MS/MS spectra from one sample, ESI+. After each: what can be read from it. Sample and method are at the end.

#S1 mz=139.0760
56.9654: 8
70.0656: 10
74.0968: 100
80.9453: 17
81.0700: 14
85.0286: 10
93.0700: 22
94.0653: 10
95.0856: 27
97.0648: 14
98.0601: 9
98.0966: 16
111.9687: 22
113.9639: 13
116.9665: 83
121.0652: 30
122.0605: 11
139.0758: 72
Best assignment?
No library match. Formula: undetermined. Precursor loses H2O to 121.0652, C2H2O to 97.0648, CO2 to 95.0856, CH2O2 to 93.0700. Fragments with one fitting formula: 121.0652 C8H9O+, 98.0601 C5H8NO+, 97.0648 C6H9O+, 95.0856 C7H11+, 94.0653 C6H8N+, 93.0700 C7H9+, 85.0286 C4H5O2+, 81.0700 C6H9+, 74.0968 C4H12N+, 70.0656 C4H8N+. Elutes at 153 s.

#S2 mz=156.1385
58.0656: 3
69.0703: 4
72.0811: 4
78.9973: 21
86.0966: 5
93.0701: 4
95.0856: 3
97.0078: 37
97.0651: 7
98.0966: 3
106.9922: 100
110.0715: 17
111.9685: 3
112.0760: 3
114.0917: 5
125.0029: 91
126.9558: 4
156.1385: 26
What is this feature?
Ion formula probably C9H18NO+. Much of the strong signal is not assigned to this ion. Elutes at 145 s.

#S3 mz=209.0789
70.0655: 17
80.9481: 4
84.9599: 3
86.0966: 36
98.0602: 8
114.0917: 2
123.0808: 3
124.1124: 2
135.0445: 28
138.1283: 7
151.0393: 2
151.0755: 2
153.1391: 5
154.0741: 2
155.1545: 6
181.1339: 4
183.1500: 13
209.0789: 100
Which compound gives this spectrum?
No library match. Formula: undetermined. Fragments with one fitting formula: 123.0808 C8H11O+, 98.0602 C5H8NO+, 70.0655 C4H8N+. Possible markers: 70.0655 (proline immonium). Elutes at 144 s.

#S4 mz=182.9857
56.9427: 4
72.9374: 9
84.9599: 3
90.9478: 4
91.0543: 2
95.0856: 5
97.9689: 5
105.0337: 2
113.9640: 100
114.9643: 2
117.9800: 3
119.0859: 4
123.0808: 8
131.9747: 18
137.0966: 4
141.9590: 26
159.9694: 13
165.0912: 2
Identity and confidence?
Reads as inorganic or metal-containing ion. Confidence 0.80. Elutes at 146 s.

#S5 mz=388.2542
56.0250: 3
87.0441: 4
89.0598: 100 "C4H9O2+"
90.0632: 8
91.8888: 8
106.8744: 3
108.0322: 3
133.0863: 58 "C6H13O3+"
134.0896: 4
137.0603: 3
143.8810: 3
177.0550: 8 "C10H9O3+"
177.1128: 18 "C8H17O4+"
262.0970: 4
313.7280: 3
371.2277: 16 "C16H35O9+ (loss of NH3)"
Identity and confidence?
[M+NH4]+ of C16H34O9; best candidate, uncertain: Octaethylene glycol, OCCOCCOCCOCCOCCOCCOCCOCCO. Likely class: Organooxygen compounds. Confidence 0.66. Elutes at 143 s.
Ranked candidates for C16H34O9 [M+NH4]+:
  Octaethylene glycol, OCCOCCOCCOCCOCCOCCOCCOCCO 0.66
  something else 0.34

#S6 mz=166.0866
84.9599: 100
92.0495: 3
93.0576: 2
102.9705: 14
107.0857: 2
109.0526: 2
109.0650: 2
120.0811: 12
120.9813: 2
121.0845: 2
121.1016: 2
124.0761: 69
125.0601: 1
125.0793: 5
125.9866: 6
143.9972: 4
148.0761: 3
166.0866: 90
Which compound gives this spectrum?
Ion formula C9H12NO2+; adduct and structure open. Elutes at 153 s.

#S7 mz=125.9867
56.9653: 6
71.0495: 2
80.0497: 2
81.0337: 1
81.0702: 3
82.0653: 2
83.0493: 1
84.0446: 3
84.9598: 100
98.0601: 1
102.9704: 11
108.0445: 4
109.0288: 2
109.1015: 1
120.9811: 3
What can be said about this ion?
Probably not a sample metabolite as such: calcium adduct ion, CaC3H4NO2+. Confidence 0.65. Elutes at 146 s.

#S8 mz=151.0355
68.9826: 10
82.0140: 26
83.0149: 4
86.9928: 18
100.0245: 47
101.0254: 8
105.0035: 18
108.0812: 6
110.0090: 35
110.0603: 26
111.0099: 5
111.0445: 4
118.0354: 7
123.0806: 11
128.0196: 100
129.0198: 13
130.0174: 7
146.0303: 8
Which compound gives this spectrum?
Probably not a sample metabolite as such: magnesium adduct ion, MgC5H7N2O2+. This scan alone may not settle the call. Confidence 0.77. Elutes at 147 s.

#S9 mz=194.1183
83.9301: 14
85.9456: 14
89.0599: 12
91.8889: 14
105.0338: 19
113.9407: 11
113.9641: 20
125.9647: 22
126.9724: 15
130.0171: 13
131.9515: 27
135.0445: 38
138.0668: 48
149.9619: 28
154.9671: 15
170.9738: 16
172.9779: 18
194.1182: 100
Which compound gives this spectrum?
Ion formula C11H16NO2+; adduct and structure open. This scan alone may not settle the call. Elutes at 152 s.

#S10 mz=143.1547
72.0811: 19 "C4H10N+ (loss of C4H9N)"
79.0182: 8
84.9599: 51
85.0286: 11
85.0650: 8
85.0762: 9 "C4H9N2+ (loss of C4H10)"
98.0602: 6
98.0966: 7 "C6H12N+ (loss of C2H7N)"
99.0442: 17
100.1122: 52 "C6H14N+ (loss of C2H5N)"
102.0132: 6
102.9705: 6
114.1155: 100
115.1188: 7
120.0239: 28
121.9665: 6
122.0195: 8
143.1547: 16 "C8H19N2+ precursor"
What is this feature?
Ion C8H19N2+, likely [M+H]+ of C8H18N2; structure open. Confidence 0.84. Elutes at 158 s.

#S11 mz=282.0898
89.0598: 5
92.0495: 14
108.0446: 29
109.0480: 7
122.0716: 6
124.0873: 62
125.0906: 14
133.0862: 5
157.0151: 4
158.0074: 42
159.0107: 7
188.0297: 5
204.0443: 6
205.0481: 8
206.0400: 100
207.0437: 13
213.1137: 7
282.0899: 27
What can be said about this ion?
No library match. Formula: undetermined. Fragments with one fitting formula: 124.0873 C6H10N3+, 122.0716 C6H8N3+, 108.0446 C6H6NO+, 92.0495 C6H6N+. Elutes at 141 s.

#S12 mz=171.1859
55.0548: 8 "C4H7+"
69.0703: 13 "C5H9+"
72.0812: 11 "C4H10N+ (loss of C6H13N)"
83.0858: 9 "C6H11+ (loss of C4H12N2)"
86.0966: 7 "C5H12N+ (loss of C5H11N)"
89.0711: 9
93.0700: 14 "C7H9+ (loss of C3H14N2)"
100.1122: 93 "C6H14N+ (loss of C4H9N)"
107.0857: 14
109.1015: 13
111.0807: 23
113.1076: 25 "C6H13N2+ (loss of C4H10)"
125.0965: 15
128.1438: 8 "C8H18N+ (loss of C2H5N)"
130.9670: 20
142.1469: 100
148.9773: 20
171.1858: 16 "C10H23N2+ precursor"
What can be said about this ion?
Ion C10H23N2+, likely [M+H]+ of C10H22N2; structure open. Confidence 0.85. Elutes at 163 s.
Ranked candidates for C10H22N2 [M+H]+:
  N,N,N',N'-tetraethylethene-1,2-diamine, CCN(C=CN(CC)CC)CC 0.17
  something else 0.83

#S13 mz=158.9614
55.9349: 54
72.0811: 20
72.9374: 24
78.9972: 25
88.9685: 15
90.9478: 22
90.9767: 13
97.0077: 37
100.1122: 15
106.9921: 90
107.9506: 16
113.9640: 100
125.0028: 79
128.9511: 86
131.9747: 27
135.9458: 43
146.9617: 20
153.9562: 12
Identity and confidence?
Reads as inorganic or metal-containing ion. Confidence 0.80. Elutes at 143 s.

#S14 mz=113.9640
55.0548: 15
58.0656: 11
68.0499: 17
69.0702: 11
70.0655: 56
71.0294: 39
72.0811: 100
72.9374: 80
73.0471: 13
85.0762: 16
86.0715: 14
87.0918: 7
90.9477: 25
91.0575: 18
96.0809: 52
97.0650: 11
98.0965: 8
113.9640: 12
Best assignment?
Probably not a sample metabolite as such: iron adduct ion, FeC2H4NO+. This scan alone may not settle the call. Confidence 0.95. Elutes at 147 s.

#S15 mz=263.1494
81.0701: 8 "C6H9+"
95.0857: 12 "C7H11+"
105.0701: 9 "C8H9+"
107.0858: 10 "C8H11+"
117.0701: 10 "C9H9+"
123.0808: 60 "C8H11O+"
131.0859: 16 "C10H11+"
149.0964: 15 "C10H13O+"
151.0756: 56 "C9H11O2+"
159.0806: 16 "C11H11O+"
169.0863: 19 "C9H13O3+ (loss of C3H10O3)"
177.0914: 100 "C11H13O2+ (loss of CH10O4)"
178.0947: 16
187.0970: 20 "C9H15O4+ (loss of C3H8O2)"
195.1024: 46 "C11H15O3+ (loss of CH8O3)"
213.1126: 34 "C11H17O4+ (loss of CH6O2)"
227.1280: 42 "C12H19O4+ (loss of 2 H2O)"
228.1320: 9
What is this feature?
Ion C12H23O6+, likely [M+H]+ of C12H22O6; structure open. Confidence 0.88. Elutes at 148 s.

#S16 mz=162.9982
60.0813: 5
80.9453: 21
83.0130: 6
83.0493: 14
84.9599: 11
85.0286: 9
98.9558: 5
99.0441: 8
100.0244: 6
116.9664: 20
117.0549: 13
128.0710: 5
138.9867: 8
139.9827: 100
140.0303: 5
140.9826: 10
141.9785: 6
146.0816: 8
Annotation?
Reads as inorganic or metal-containing ion. Confidence 0.80. Elutes at 153 s.

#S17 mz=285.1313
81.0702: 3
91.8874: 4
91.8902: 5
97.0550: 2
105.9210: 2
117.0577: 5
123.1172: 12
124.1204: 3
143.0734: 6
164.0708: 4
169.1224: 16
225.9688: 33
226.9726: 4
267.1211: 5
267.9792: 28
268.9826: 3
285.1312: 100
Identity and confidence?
Ion formula probably C12H22NaO6+. This ion alone may not settle the call. Elutes at 158 s.

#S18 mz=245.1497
71.0859: 12 "C5H11+"
83.0606: 8 "C4H7N2+"
84.0446: 16 "C4H6NO+"
85.0286: 10 "C4H5O2+"
86.0965: 14 "C5H12N+"
91.8897: 6
101.0712: 9 "C4H9N2O+"
116.1073: 10 "C6H14NO+"
123.0806: 7 "C8H11O+"
124.0873: 41
129.0662: 26 "C5H9N2O2+"
130.0503: 100 "C5H8NO3+"
131.0537: 5
147.0769: 29 "C5H11N2O3+ (loss of C6H10O)"
169.0863: 7 "C9H13O3+ (loss of C2H8N2O)"
172.0760: 6
183.1019: 6 "C10H15O3+ (loss of CH6N2O)"
245.1495: 5 "C11H21N2O4+ precursor"
Which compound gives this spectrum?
[M+H]+ of C11H20N2O4; best candidate, uncertain: hexanoylglutamine, CCCCCC(=O)NC(CCC(N)=O)C(=O)O. Likely class: Carboxylic acids and derivatives. Confidence 0.53. Elutes at 141 s.
Ranked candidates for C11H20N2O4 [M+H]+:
  hexanoylglutamine, CCCCCC(=O)NC(CCC(N)=O)C(=O)O 0.53
  isocaproylglutamine, CC(C)CCC(=O)NC(CCC(N)=O)C(=O)O 0.05
  something else 0.42

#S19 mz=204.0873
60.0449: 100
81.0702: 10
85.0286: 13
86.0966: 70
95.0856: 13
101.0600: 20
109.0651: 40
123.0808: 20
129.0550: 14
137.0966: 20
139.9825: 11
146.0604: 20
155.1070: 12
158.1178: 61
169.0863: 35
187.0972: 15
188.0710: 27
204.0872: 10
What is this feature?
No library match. Formula: undetermined. Precursor loses C2H5NO2 to 129.0550. Fragments with one fitting formula: 137.0966 C9H13O+, 129.0550 C6H9O3+, 101.0600 C5H9O2+, 86.0966 C5H12N+, 85.0286 C4H5O2+, 60.0449 C2H6NO+. Possible markers: 86.0966 (leucine or isoleucine immonium). Elutes at 152 s.

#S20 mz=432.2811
83.9286: 4
87.0443: 8 "C4H7O2+"
89.0598: 100 "C4H9O2+ from *CCOCCO"
133.0864: 65 "C6H13O3+ from *CCOCCOCCO"
177.1059: 4
177.1129: 17 "C8H17O4+ from *CCOCCOCCOCCO"
225.1620: 5
231.0606: 8
269.7608: 5
275.9723: 5
302.7189: 4
329.9495: 5
379.0881: 5
What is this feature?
[M+NH4]+ of C18H38O10, probably Nonaethylene glycol, OCCOCCOCCOCCOCCOCCOCCOCCOCCO. Confidence 0.85. Elutes at 149 s.
Ranked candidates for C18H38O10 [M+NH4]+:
  Nonaethylene glycol, OCCOCCOCCOCCOCCOCCOCCOCCOCCO 0.85
  something else 0.15

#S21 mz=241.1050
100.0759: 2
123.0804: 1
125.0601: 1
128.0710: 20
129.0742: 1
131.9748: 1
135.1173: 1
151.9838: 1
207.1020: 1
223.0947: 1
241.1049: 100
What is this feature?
Ion formula C10H18NaO5+; adduct and structure open. This ion alone may not settle the call. Elutes at 154 s.

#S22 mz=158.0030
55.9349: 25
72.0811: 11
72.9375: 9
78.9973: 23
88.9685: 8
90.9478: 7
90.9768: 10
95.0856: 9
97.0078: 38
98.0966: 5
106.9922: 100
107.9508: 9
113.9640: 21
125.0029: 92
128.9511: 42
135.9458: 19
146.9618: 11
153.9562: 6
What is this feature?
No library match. Formula: undetermined. Elutes at 156 s.

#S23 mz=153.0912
72.9375: 4
79.0545: 3 "C6H7+ (loss of C3H6O2)"
90.9478: 2
93.0700: 10 "C7H9+ (loss of C2H4O2)"
102.0222: 3
107.0858: 5 "C8H11+ (loss of CH2O2)"
110.0604: 3
111.0442: 3 "C6H7O2+ (loss of C3H6)"
111.0807: 8 "C7H11O+ (loss of C2H2O)"
112.0066: 3
113.9640: 11
125.0601: 13 "C7H9O2+ (loss of C2H4)"
125.0964: 2 "C8H13O+ (loss of CO)"
130.0173: 5
131.9747: 2
135.0445: 7
143.0706: 2
153.0913: 100 "C9H13O2+ precursor"
What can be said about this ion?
Ion C9H13O2+, likely [M+H]+ of C9H12O2; structure open. Confidence 0.76. Elutes at 160 s.
Ranked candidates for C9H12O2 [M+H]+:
  2-Propenyl 2,4-hexadienoate, C=CCOC(=O)C=CC=CC 0.08
  4-(5-methyl-2-furanyl)-2-butanone, CC(=O)CCc1ccc(C)o1 0.03
  something else 0.89

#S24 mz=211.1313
80.9481: 6
88.0759: 5
93.0700: 5 "C7H9+"
107.0859: 5 "C8H11+"
109.0652: 5 "C7H9O+"
123.0422: 6 "C5H8NaO2+ (loss of C5H12O)"
123.0810: 5 "C8H11O+ (loss of C2H9NaO2)"
125.0967: 5 "C8H13O+ (loss of C2H7NaO2)"
133.1019: 6 "C10H13+ (loss of H7NaO3)"
135.1171: 5 "C10H15+ (loss of H5NaO3)"
147.1176: 9
151.0757: 6
151.1120: 16 "C10H15O+ (loss of H5NaO2)"
153.0914: 7
169.0862: 6
193.1231: 5
194.0819: 6
211.1310: 100 "C10H20NaO3+ precursor"
Annotation?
Ion formula probably C10H20NaO3+. The call may need more than this one scan. Confidence 0.69. Elutes at 164 s.

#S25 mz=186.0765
55.9350: 18
69.0703: 16 "C5H9+"
81.0701: 15 "C6H9+"
84.9599: 11
85.0286: 100 "C4H5O2+"
95.0856: 13 "C7H11+ (loss of CHNO4)"
101.0236: 13 "C4H5O3+ (loss of C4H7NO)"
105.9350: 14
109.0651: 39 "C7H9O+ (loss of CH3NO3)"
114.0553: 50 "C5H8NO2+ (loss of C3H4O2)"
119.9755: 10
123.0807: 44
126.0554: 25 "C6H8NO2+ (loss of C2H4O2)"
128.9512: 12
151.0756: 12
163.9404: 20
169.0863: 12
186.0749: 15 "C8H12NO4+ precursor"
Best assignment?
Ion formula probably C8H12NO4+. This ion alone may not settle the call. Confidence 0.65. Elutes at 148 s.

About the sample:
Source: Homo sapiens
Mass spectrometer: Q Exactive
Study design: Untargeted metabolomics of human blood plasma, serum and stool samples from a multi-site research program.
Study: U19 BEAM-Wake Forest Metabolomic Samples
